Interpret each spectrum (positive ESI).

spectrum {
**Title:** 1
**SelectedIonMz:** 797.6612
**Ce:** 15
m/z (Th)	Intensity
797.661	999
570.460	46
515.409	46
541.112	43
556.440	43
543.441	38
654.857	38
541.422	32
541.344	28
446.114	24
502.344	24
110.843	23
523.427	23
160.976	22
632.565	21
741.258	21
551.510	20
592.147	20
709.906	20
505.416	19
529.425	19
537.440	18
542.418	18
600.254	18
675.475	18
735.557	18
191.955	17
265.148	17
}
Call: Best ion formula, uncertain: C49H90NaO6+. Another ion of the same compound would help confirm this. RT = 10.7 min

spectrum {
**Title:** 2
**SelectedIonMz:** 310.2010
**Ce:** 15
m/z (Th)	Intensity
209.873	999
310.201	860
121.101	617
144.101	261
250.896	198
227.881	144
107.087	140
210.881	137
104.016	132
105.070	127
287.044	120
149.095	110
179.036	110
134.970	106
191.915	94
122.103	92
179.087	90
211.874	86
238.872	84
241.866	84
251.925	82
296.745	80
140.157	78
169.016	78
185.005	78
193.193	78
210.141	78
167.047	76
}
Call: Best ion formula, uncertain: C17H28NO4+. RT = 5.6 min

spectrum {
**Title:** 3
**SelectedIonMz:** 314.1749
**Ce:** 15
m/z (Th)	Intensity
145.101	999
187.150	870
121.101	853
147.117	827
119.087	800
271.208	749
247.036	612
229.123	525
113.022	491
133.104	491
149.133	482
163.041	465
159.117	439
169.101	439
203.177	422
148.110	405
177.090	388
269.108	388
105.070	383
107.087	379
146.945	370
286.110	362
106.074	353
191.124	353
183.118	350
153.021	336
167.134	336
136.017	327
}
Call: Best ion formula, uncertain: C19H24NO3+. Estimated probability 0.66. RT = 7.6 min.
Peaks: 105.070 = C8H9+; 107.087 = C8H11+; 121.101 = C9H13+; 145.101 = C11H13+; 147.117 = C11H15+; 149.133 = C11H17+; 159.117 = C12H15+; 169.101 = C13H13+; 177.090 = C11H13O2+; 183.118 = C14H15+; 187.150 = C14H19+; 229.123 = C15H17O2+ loss of C4H7NO

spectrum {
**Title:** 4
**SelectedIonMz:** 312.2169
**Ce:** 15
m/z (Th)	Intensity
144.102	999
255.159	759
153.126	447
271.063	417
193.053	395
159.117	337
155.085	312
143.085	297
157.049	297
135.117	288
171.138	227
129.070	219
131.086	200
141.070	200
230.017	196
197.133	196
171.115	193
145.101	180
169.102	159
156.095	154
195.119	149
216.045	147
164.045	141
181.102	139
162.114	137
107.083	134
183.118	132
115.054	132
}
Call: Best ion formula, uncertain: C17H30NO4+. Estimated probability 0.83. RT = 6.6 min.
Peaks: 115.054 = C9H7+; 129.070 = C10H9+; 131.086 = C10H11+; 135.117 = C10H15+; 141.070 = C11H9+; 143.085 = C11H11+; 144.102 = C7H14NO2+; 145.101 = C11H13+; 153.126 = C10H17O+; 155.085 = C12H11+; 157.049 = C7H9O4+; 159.117 = C12H15+; 162.114 = C7H16NO3+; 169.102 = C13H13+; 171.138 = C10H19O2+; 181.102 = C14H13+; 183.118 = C14H15+; 197.133 = C15H17+; 255.159 = C14H23O4+ loss of C3H7N

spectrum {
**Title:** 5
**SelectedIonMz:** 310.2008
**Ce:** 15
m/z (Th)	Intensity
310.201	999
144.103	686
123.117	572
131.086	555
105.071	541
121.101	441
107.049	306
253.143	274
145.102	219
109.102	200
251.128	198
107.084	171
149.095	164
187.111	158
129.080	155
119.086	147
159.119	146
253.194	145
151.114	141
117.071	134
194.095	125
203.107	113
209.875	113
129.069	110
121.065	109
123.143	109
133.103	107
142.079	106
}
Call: Best ion formula, uncertain: C17H28NO4+. Estimated probability 0.88. RT = 6.1 min.
Peaks: 105.071 = C8H9+; 107.049 = C7H7O+; 107.084 = C8H11+; 109.102 = C8H13+; 117.071 = C9H9+; 119.086 = C9H11+; 121.065 = C8H9O+; 121.101 = C9H13+; 123.117 = C9H15+; 129.069 = C10H9+; 131.086 = C10H11+; 144.103 = C7H14NO2+; 145.102 = C11H13+; 194.095 = C14H12N+; 251.128 = C14H19O4+ loss of C3H9N; 253.143 = C14H21O4+ loss of C3H7N; 310.201 = C17H28NO4+ (precursor)

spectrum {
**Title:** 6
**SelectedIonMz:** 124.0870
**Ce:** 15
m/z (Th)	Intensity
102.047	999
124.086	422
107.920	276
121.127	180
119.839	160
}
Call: Best ion formula, uncertain: C6H10N3+. Some main peaks are unassigned, so the spectrum may be mixed. RT = 10.5 min

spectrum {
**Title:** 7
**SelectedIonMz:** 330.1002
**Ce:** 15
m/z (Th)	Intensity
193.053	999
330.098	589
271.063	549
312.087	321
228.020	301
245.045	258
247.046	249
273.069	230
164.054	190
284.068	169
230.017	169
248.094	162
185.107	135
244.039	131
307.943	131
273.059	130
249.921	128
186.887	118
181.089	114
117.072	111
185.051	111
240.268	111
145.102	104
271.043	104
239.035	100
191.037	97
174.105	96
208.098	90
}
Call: Precursor loses C3H9NO2 to 239.035. By mass alone: 145.102 C11H13+. RT = 8.3 min

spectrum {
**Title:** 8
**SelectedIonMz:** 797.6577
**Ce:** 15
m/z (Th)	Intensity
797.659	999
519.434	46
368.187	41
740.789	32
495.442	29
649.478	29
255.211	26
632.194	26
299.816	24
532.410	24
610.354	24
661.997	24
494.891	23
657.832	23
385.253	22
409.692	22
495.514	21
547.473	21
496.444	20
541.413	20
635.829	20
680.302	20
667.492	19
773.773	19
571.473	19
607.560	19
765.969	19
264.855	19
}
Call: Best ion formula, uncertain: C49H90NaO6+. Another ion of the same compound would help confirm this. RT = 11.3 min

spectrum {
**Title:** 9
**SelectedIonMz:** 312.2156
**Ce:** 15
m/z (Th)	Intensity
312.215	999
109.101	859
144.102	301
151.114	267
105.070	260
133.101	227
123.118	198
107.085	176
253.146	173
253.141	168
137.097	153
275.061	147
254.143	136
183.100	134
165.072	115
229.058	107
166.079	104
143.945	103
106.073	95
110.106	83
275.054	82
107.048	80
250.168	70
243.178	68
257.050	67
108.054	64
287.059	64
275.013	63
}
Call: Best ion formula, uncertain: C17H30NO4+. Estimated probability 0.63. RT = 6.3 min.
Peaks: 105.070 = C8H9+; 107.048 = C7H7O+; 107.085 = C8H11+; 109.101 = C8H13+; 123.118 = C9H15+; 133.101 = C10H13+; 137.097 = C9H13O+; 144.102 = C7H14NO2+; 183.100 = C10H15O3+; 312.215 = C17H30NO4+ (precursor)

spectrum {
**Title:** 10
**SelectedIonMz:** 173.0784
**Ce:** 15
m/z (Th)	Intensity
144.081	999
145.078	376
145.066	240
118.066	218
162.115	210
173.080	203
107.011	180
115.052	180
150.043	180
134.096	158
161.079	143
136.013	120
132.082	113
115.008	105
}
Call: No confident match or formula. RT = 9.1 min

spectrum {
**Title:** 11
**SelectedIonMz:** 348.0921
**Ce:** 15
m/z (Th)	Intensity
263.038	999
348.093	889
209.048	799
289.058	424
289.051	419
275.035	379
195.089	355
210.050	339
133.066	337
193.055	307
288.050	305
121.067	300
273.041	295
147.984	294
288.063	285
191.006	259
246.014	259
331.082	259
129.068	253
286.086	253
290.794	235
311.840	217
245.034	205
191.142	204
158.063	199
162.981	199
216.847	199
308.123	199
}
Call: Best ion formula, uncertain: C17H17ClN3O3+. The selected precursor is its M+2 isotope peak. RT = 5.3 min

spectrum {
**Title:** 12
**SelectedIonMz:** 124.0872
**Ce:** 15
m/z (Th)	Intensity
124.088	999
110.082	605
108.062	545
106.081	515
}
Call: The ion is C6H10N3+. This scan alone may not settle the call. Some main peaks are unassigned, so the spectrum may be mixed. RT = 10.8 min

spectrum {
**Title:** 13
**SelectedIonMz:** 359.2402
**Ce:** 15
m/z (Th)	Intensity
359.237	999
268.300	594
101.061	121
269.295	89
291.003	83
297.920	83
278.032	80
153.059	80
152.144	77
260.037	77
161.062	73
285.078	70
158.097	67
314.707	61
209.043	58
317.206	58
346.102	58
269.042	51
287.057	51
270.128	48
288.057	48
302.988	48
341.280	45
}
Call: By mass alone: 158.097 C11H12N+, 152.144 C10H18N+. RT = 8.4 min

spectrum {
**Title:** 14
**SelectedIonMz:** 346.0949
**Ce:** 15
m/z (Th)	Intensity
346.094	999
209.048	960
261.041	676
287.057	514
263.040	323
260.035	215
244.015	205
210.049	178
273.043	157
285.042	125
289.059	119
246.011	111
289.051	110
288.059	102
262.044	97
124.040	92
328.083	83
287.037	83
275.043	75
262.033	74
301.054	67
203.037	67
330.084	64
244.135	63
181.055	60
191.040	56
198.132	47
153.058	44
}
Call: Likely formula C17H16ClN3O3 ([M+H]+, ion C17H17ClN3O3+). Class: Benzoxazines. Estimated probability 0.81. RT = 5.2 min.
Peaks: 124.040 = C6H6NO2+; 203.037 = C11H8ClN2+; 209.048 = C10H10ClN2O+; 244.015 = C13H7ClNO2+; 261.041 = C13H10ClN2O2+ loss of C4H7NO; 273.043 = C14H10ClN2O2+ loss of C3H7NO; 285.042 = C15H10ClN2O2+ loss of C2H7NO; 287.057 = C15H12ClN2O2+ loss of C2H5NO; 328.083 = C17H15ClN3O2+ loss of H2O; 346.094 = C17H17ClN3O3+ (precursor)

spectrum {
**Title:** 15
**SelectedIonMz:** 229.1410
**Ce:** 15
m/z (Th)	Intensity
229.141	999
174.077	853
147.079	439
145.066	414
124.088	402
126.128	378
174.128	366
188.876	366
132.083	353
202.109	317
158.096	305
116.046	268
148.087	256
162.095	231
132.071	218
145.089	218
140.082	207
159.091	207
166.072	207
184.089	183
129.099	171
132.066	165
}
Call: By mass alone: 126.128 C8H16N+. RT = 10.0 min

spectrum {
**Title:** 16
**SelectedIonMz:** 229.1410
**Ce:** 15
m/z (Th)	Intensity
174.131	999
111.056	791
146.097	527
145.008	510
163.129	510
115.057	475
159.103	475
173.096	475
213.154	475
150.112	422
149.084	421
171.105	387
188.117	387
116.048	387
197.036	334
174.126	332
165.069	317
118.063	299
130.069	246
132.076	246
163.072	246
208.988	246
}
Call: By mass alone: 150.112 C6H16NO3+. RT = 9.7 min

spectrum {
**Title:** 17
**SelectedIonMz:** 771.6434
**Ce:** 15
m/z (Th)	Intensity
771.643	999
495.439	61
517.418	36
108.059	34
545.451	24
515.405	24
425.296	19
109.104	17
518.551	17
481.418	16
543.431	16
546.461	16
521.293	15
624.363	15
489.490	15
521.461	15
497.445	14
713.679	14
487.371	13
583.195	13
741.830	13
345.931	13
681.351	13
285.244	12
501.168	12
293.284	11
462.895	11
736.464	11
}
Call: Best ion formula, uncertain: C47H88NaO6+. Another ion of the same compound would help confirm this. RT = 11.2 min

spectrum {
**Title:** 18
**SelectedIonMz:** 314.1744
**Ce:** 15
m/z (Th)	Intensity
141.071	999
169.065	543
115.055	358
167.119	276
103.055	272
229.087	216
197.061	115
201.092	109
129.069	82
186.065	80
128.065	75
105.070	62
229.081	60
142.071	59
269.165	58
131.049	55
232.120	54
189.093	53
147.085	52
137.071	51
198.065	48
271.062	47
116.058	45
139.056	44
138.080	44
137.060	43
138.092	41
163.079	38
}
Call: Best ion formula, uncertain: C19H24NO3+. Estimated probability 0.87. RT = 7.3 min.
Peaks: 103.055 = C8H7+; 105.070 = C8H9+; 115.055 = C9H7+; 129.069 = C10H9+; 131.049 = C9H7O+; 137.060 = C8H9O2+; 138.092 = C8H12NO+; 141.071 = C11H9+; 169.065 = C12H9O+; 197.061 = C13H9O2+; 201.092 = C13H13O2+; 229.087 = C14H13O3+ loss of C5H11N

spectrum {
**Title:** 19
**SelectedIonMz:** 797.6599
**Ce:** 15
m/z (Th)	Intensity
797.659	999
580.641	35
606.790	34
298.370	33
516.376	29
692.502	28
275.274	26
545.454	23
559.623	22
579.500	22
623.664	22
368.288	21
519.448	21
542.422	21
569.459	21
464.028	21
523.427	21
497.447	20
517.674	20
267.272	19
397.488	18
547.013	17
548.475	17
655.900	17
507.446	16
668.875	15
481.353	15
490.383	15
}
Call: Best ion formula, uncertain: C49H90NaO6+. Another ion of the same compound would help confirm this. RT = 11.0 min

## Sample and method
MS platform: Waters SYNAPT G2-S
